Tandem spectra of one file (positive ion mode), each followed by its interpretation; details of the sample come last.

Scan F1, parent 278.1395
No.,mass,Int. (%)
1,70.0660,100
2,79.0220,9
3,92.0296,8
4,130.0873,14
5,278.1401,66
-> C15H20NO4+; most likely C15H19NO4 as [M+H]+. No structure assigned. This scan alone may not settle the call.
Ranked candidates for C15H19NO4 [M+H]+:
  COC(=O)C1CCCN1C(=O)C(O)Cc1ccccc1 (in silico), p=0.15
  not listed, p=0.85
Peak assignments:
  70.0660 C4H8N+
  278.1401 C15H20NO4+ (precursor)

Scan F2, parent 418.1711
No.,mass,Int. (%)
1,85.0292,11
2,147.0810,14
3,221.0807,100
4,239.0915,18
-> C18H28NO10+; most likely C18H24O10 as [M+NH4]+. No structure assigned.
Peak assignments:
  85.0292 C4H5O2+
  147.0810 C10H11O+
  221.0807 C12H13O4+
  239.0915 C12H15O5+

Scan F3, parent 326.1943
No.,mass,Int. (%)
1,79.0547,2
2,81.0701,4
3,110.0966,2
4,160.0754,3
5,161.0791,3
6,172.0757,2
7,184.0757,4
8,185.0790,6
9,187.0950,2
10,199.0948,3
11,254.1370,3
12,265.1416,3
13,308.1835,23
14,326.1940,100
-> Composition C20H25N2O2+; not identified further. The selected precursor is its M+1 isotope peak.

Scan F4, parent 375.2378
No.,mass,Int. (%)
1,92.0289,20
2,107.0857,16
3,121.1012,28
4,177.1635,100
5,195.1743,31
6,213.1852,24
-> [M+H]+ of C19H34O7; a weak lead is Tsangane L 3-glucoside, CC1=C(CCC(C)O)C(C)(C)CC(OC2OC(CO)C(O)C(O)C2O)C1 or something close to it. Class: Prenol lipids.
Ranked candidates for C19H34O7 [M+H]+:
  Tsangane L 3-glucoside, CC1=C(CCC(C)O)C(C)(C)CC(OC2OC(CO)C(O)C(O)C2O)C1, p=0.32
  CC1=C(CCC(C)OC2OC(CO)C(O)C(O)C2O)C(C)(C)CC(O)C1, p=0.12
  not listed, p=0.56
Peak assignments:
  107.0857 C8H11+
  121.1012 C9H13+
  177.1635 C13H21+
  195.1743 C13H23O+
  213.1852 C13H25O2+

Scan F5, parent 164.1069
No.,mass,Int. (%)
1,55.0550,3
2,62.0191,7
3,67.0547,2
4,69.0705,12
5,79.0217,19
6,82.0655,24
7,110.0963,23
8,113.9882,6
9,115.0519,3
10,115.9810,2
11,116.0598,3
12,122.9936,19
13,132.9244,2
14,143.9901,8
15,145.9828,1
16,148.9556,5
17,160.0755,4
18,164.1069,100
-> Composition C10H14NO+; not identified further.

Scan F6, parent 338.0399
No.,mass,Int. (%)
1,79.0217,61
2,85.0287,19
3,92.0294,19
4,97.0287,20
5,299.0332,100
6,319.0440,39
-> Small ions: 97.0287 C5H5O2+, 85.0287 C4H5O2+.

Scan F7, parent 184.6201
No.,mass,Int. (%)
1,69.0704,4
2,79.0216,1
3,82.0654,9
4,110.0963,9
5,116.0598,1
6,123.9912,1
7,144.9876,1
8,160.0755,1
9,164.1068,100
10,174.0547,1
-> Unknown.

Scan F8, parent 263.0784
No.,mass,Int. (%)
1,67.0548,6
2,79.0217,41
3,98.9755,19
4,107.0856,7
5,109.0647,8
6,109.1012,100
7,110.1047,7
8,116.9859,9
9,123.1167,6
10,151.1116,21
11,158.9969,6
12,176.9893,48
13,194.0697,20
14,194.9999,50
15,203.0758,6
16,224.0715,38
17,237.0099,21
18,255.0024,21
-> Small ions: 109.1012 C8H13+, 109.0647 C7H9O+, 107.0856 C8H11+.

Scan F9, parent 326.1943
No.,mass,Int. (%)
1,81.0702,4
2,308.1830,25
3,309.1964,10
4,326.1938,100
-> Composition C20H25N2O2+; not identified further. The selected precursor is its M+1 isotope peak.

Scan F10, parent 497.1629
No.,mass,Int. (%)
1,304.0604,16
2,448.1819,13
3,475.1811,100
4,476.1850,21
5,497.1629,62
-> Ion formula probably C21H30NaO12+. This scan alone may not settle the call. Much of the strong signal is not assigned to this ion.

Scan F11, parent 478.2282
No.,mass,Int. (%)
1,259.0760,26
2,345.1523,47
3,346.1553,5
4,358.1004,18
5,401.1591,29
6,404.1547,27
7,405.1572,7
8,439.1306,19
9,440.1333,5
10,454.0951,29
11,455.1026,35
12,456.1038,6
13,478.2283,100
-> Composition C21H36NO11+; not identified further. This scan alone may not settle the call.

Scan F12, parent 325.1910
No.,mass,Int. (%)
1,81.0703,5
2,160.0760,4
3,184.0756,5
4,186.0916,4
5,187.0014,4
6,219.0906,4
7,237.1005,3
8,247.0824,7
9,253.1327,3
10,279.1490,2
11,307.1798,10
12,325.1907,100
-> Precursor loses H2O to 307.1798, C2H6O to 279.1490. Small ions: 81.0703 C6H9+.

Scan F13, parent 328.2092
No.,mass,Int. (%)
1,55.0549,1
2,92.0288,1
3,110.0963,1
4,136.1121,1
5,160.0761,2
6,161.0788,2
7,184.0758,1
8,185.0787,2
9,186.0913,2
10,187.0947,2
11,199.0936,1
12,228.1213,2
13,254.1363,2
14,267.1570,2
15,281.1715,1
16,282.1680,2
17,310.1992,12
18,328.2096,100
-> Ion formula probably C20H27N2O2+. The selected precursor is its M+1 isotope peak.

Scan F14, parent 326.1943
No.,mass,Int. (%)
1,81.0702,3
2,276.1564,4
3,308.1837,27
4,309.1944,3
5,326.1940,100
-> Composition C20H25N2O2+; not identified further. The selected precursor is its M+1 isotope peak.

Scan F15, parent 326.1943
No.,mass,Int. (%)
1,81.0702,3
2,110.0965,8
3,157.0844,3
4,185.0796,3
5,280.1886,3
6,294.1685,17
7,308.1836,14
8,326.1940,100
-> Composition C20H25N2O2+; not identified further. The selected precursor is its M+1 isotope peak.

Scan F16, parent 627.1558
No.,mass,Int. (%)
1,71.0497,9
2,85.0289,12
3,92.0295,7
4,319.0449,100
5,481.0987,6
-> [M+H]+ of C27H30O17; a weak lead is CC1OC(Oc2c(-c3cc(O)c(O)c(O)c3)oc3cc(OC4OC(CO)C(O)C(O)C4O)cc(O)c3c2=O)C(O)C(O)C1O or something close to it. Class: Flavonoids.
Peak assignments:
  71.0497 C4H7O+
  85.0289 C4H5O2+
  319.0449 C15H11O8+
  481.0987 C21H21O13+

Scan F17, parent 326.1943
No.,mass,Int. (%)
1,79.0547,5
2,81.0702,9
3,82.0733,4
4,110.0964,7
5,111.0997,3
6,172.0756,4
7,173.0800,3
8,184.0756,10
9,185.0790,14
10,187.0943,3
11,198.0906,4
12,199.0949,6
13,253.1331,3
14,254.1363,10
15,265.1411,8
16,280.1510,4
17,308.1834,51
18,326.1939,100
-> Composition C20H25N2O2+; not identified further. The selected precursor is its M+1 isotope peak.

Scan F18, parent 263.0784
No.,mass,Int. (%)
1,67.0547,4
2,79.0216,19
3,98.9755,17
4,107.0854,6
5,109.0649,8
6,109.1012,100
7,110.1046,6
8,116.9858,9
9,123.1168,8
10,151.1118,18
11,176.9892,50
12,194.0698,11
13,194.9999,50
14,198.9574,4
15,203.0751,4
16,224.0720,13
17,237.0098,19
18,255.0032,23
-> Small ions: 109.1012 C8H13+, 109.0649 C7H9O+, 107.0854 C8H11+.

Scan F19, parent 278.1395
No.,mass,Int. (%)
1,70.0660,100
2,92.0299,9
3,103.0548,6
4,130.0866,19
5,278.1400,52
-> Ion formula probably C15H20NO4+. This scan alone may not settle the call.
Ranked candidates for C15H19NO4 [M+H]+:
  COC(=O)C1CCCN1C(=O)C(O)Cc1ccccc1 (in silico), p=0.13
  not listed, p=0.87
Peak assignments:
  70.0660 C4H8N+
  103.0548 C8H7+
  130.0866 C6H12NO2+
  278.1400 C15H20NO4+ (precursor)

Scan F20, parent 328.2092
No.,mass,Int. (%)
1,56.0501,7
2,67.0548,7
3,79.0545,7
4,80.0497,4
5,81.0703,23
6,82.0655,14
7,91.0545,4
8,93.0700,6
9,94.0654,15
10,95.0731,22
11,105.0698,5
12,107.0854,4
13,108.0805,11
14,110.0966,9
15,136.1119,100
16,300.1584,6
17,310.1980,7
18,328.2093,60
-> [M+H]+ of C20H26N2O2; best candidate, uncertain: hydroquinidine, CCC1CN2CCC1CC2C(O)c1ccnc2ccc(OC)cc12. The selected precursor is its M+1 isotope peak.

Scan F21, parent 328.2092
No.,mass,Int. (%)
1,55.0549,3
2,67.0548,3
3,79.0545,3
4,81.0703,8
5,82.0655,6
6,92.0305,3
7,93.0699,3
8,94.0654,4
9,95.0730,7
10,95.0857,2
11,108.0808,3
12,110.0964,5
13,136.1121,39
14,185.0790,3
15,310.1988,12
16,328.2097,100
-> [M+H]+ of C20H26N2O2; best candidate, uncertain: hydroquinidine, CCC1CN2CCC1CC2C(O)c1ccnc2ccc(OC)cc12. The selected precursor is its M+1 isotope peak.

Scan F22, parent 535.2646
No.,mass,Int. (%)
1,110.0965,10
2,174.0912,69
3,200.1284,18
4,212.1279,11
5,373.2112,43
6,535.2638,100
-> Tentative formulas, best first: C27H39N2O9+ (score 0.66, explains 100%). Under C27H39N2O9+: fragments: 373.2112 C21H29N2O4+, 212.1279 C11H18NO3+, 200.1284 C10H18NO3+, 174.0912 C11H12NO+, 110.0965 C7H12N+. Precursor loses C6H10O5 to 373.2112.

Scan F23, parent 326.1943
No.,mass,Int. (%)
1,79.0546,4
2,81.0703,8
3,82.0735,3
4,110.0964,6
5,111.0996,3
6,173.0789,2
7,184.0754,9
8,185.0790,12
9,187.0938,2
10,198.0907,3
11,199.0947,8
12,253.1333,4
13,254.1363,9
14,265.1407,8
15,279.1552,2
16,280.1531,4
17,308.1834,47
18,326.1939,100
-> Composition C20H25N2O2+; not identified further. The selected precursor is its M+1 isotope peak.

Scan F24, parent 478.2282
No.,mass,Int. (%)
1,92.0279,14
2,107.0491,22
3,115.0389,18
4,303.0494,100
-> Composition C21H36NO11+; not identified further. This scan alone may not settle the call. Much of the strong signal is not assigned to this ion.

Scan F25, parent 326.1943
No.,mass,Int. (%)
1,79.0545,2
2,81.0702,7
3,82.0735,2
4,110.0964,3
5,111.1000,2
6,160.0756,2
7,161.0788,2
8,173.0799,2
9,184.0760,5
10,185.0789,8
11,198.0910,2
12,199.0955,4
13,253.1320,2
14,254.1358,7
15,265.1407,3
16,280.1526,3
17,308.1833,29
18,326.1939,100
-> Composition C20H25N2O2+; not identified further. The selected precursor is its M+1 isotope peak.
